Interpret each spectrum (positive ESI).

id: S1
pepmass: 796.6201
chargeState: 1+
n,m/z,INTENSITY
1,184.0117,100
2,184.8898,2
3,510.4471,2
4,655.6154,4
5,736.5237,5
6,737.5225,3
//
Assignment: Tentative composition C46H87NO7P+. RT 21.8 min.

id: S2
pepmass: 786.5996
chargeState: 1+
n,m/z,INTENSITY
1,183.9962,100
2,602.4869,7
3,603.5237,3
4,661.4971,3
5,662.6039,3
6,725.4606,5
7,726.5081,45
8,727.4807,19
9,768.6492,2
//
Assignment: Tentative composition C44H85NO8P+. RT 21.8 min.

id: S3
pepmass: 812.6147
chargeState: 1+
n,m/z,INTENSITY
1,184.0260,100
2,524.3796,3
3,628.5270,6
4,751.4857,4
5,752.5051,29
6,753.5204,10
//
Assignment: Composition C46H87NO8P+; not identified further. A better scan would help confirm this. Some main peaks are unassigned, so the spectrum may be mixed. RT 21.9 min.

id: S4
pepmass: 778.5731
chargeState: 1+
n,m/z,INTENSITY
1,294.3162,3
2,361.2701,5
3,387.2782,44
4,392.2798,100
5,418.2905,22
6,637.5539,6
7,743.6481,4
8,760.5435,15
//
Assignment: Tentative composition C45H81NO7P+. RT 21.9 min.

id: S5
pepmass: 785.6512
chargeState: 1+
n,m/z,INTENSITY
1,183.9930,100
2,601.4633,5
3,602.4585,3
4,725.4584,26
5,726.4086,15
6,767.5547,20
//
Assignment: Composition C45H90N2O6P+; not identified further. A better scan would help confirm this. RT 21.9 min.

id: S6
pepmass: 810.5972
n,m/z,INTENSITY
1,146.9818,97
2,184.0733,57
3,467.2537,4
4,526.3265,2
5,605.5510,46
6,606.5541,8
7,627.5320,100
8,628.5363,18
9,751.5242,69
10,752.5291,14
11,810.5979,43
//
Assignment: Losses from the precursor: C3H9N to 751.5242. Composition C44H86NNaO8P+; not identified further. A better scan would help confirm this. Estimated probability 0.92. RT 21.9 min.

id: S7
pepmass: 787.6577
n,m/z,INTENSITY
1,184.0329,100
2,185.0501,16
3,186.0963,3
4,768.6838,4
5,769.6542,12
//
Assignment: Tentative composition C45H90N2O6P+. What was isolated is the M+2 isotope of that ion. RT 21.9 min.

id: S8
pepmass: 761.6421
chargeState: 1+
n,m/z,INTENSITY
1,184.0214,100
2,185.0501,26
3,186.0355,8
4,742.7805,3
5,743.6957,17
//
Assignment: Tentative composition C43H88N2O6P+. What was isolated is the M+2 isotope of that ion. RT 22.2 min.

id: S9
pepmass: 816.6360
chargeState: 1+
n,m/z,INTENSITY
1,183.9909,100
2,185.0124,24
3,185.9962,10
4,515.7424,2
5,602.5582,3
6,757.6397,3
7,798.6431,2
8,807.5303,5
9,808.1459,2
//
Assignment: Tentative composition C46H89NO8P+. What was isolated is the M+2 isotope of that ion. RT 22.2 min.

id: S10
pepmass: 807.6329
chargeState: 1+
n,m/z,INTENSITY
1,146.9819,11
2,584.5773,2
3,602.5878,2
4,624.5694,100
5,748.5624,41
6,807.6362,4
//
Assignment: Losses from the precursor: C3H9N to 748.5624. Fragments: 748.5624 C42H80NNaO6P+, 146.9819 C2H5NaO4P+. A weak lead: SM 40:2;O2, C45H89N2O6P, [M+Na]+. Estimated probability 0.51. RT 22.2 min.

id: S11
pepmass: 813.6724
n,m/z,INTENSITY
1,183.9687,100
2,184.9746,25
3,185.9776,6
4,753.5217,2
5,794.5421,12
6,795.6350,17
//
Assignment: Tentative composition C47H92N2O6P+. What was isolated is the M+2 isotope of that ion. RT 22.2 min.

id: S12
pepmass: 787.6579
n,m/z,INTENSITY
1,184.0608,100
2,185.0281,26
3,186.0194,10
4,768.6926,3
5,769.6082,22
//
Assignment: Tentative composition C45H90N2O6P+. What was isolated is the M+2 isotope of that ion. RT 22.3 min.

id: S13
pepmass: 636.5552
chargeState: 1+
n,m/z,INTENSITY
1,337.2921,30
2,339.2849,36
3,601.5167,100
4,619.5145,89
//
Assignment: Tentative composition C39H74NO5+. A better scan would help confirm this. RT 22.3 min.

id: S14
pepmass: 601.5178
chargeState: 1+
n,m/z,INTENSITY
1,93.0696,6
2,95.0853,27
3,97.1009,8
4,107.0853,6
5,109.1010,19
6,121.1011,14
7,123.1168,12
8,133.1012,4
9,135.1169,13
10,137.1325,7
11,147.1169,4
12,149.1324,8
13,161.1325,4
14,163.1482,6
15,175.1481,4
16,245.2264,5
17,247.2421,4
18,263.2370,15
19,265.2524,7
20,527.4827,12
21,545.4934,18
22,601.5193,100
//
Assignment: Tentative composition C39H69O4+. Estimated probability 0.85. RT 22.4 min.

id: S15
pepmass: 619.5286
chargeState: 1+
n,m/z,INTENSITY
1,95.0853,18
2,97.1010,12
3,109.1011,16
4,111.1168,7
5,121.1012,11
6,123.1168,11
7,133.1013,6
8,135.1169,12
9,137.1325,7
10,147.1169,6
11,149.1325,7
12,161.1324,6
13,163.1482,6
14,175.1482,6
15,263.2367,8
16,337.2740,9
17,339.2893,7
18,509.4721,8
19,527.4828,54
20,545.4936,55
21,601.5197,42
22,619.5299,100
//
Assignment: Losses from the precursor: H2O to 601.5197. Fragment formulas: 601.5197 C39H69O4+, 545.4936 C36H65O3+, 527.4828 C36H63O2+, 135.1169 C10H15+, 109.1011 C8H13+, 95.0853 C7H11+. Likely formula C39H70O5 ([M+H]+, ion C39H71O5+). Estimated probability 0.85. RT 22.4 min.

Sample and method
Sample origin: Homo sapiens
Mass spectrometer: LTQ Velos ETD
Sample metadata: material: blood plasma; clinical group: undiagnosed disease network participant (proband or relative); method: LC-MS/MS lipidomics positive mode
Study: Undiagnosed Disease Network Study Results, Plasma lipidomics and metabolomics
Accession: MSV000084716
